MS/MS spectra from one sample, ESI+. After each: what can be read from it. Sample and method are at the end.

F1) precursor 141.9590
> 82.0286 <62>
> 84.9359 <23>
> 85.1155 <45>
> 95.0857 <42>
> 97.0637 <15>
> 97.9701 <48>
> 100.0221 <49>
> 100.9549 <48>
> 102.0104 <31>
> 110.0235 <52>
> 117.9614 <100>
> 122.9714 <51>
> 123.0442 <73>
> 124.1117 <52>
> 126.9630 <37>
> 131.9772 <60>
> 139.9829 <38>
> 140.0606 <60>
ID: Neutral losses: CO2 to 97.9701. No confident formula. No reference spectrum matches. RT 47 s.

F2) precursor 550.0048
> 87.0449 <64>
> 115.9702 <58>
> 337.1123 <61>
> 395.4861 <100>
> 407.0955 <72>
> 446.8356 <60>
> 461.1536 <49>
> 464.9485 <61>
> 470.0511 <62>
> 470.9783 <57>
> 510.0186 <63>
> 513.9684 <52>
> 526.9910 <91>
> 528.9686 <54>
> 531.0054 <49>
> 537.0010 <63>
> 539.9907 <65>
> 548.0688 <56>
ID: Neutral losses: SO3 to 470.0511. Small ions: 87.0449 C4H7O2+. No confident formula. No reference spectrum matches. RT 77 s.

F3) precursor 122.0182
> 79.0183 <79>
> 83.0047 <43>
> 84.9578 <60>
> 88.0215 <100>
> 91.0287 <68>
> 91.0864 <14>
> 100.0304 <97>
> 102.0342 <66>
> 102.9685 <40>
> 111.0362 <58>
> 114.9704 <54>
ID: No confident formula. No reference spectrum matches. RT 78 s.

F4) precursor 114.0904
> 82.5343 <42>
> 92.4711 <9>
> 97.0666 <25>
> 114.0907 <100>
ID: Ion formula C6H12NO+; adduct and structure open. A better scan would help confirm this. RT 101 s.

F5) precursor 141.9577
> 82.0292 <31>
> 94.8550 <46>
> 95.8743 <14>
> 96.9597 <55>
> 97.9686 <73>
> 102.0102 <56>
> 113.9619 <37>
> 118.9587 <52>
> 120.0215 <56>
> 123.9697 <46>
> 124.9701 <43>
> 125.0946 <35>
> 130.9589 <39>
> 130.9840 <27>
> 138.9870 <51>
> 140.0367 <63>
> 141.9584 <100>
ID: Neutral losses: CO to 113.9619, CO2 to 97.9686. No confident formula. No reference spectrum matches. RT 148 s.

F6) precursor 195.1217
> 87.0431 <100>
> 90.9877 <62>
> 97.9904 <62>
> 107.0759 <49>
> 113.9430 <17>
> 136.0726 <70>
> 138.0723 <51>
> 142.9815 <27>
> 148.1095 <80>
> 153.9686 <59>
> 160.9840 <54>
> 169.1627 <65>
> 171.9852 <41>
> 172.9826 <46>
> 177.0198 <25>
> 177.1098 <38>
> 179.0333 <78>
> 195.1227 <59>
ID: Ion formula probably C8H19O5+. Possibly formed in the source. Much of the strong signal is not assigned to this ion. RT 183 s.

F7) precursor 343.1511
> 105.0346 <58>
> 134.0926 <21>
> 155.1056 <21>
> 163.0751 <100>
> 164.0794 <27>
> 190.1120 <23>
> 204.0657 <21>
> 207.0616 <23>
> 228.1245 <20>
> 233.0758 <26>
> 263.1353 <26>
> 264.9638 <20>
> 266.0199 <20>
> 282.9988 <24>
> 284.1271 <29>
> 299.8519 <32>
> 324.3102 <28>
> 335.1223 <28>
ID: Ion formula C20H23O5+; adduct and structure open. A better scan would help confirm this. Much of the strong signal is not assigned to this ion. RT 244 s.

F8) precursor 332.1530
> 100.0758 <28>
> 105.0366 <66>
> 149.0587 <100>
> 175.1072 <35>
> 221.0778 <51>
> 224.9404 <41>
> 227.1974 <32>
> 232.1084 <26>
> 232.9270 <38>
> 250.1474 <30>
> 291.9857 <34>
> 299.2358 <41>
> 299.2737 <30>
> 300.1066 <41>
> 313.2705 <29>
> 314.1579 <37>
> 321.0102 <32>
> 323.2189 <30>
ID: Ion formula probably C18H22NO5+. A better scan would help confirm this. Much of the strong signal is not assigned to this ion. RT 253 s.

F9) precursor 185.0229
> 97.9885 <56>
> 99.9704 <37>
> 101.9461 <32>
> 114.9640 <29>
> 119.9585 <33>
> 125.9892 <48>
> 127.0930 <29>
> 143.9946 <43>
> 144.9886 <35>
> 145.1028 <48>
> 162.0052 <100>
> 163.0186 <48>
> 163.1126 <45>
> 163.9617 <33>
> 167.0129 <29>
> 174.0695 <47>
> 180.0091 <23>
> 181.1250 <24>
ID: Neutral losses: H2O to 167.0129. No confident formula. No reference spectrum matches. RT 264 s.

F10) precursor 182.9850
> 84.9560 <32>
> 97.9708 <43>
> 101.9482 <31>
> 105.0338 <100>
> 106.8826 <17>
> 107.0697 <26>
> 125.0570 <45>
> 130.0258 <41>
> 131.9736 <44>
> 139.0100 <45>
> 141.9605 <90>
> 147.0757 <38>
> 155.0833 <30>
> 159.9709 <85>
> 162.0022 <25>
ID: No confident formula. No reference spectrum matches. RT 304 s.

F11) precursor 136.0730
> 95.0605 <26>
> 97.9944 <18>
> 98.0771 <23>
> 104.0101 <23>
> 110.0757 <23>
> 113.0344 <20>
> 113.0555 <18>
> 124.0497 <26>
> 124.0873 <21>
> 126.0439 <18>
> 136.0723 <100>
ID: Ion formula probably C6H11NNaO+. Another ion of the same compound would help confirm this. Much of the strong signal is not assigned to this ion. RT 353 s.

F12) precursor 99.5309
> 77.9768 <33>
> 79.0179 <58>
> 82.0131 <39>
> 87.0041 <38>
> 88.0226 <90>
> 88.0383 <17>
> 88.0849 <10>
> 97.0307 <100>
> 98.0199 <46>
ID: No confident formula. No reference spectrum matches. RT 360 s.

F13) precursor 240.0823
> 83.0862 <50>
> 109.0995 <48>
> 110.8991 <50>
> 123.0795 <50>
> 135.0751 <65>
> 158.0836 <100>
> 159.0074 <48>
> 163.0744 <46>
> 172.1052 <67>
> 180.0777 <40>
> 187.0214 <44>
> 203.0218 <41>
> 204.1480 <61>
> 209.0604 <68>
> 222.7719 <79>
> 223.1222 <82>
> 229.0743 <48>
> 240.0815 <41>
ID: Small ions: 83.0862 C6H11+. No confident formula. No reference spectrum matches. RT 390 s.

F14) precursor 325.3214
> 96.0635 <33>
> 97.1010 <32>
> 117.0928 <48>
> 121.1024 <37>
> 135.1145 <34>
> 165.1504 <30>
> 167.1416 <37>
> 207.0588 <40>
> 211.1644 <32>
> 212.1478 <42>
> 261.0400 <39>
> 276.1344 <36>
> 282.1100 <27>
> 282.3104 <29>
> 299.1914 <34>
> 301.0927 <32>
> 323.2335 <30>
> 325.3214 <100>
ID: Small ions: 121.1024 C9H13+, 97.1010 C7H13+. No confident formula. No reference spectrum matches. RT 417 s.

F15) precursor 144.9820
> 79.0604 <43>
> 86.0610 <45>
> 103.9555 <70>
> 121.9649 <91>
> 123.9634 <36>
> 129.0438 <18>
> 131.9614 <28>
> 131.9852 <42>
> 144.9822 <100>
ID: Likely inorganic or metal-containing ion. RT 445 s.

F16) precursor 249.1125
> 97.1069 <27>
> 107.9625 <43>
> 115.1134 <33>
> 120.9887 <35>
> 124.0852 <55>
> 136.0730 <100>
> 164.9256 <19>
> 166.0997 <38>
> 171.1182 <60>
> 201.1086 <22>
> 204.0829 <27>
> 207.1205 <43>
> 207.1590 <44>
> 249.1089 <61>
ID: Neutral losses: CH4S to 201.1086. Small ions: 115.1134 C7H15O+. No confident formula. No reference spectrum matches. RT 446 s.

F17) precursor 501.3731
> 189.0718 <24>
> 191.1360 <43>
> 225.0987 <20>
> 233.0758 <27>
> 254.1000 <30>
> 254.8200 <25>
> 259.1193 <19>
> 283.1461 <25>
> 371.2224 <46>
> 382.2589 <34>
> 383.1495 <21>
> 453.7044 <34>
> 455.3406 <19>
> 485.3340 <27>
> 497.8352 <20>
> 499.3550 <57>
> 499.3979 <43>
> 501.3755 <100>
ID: Ion formula probably C26H54NaO7+. Another ion of the same compound would help confirm this. Much of the strong signal is not assigned to this ion. RT 447 s.

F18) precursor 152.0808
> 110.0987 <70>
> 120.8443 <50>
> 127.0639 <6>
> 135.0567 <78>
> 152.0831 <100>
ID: Ion formula probably C7H10N3O+. A better scan would help confirm this. RT 492 s.

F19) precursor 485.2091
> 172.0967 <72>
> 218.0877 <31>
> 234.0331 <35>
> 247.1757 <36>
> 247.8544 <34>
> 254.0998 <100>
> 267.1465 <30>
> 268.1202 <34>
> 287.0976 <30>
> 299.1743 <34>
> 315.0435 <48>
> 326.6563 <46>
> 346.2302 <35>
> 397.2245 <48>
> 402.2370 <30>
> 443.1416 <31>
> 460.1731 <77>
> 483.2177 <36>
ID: Ion formula probably C20H34N2NaO10+. Another ion of the same compound would help confirm this. RT 495 s.

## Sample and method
Sample origin: Homo sapiens
Mass spectrometer: maXis (Bruker Daltonics maXis series)
Preparation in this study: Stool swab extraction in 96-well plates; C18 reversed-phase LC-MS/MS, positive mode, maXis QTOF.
Sample metadata: material: human stool
Dataset: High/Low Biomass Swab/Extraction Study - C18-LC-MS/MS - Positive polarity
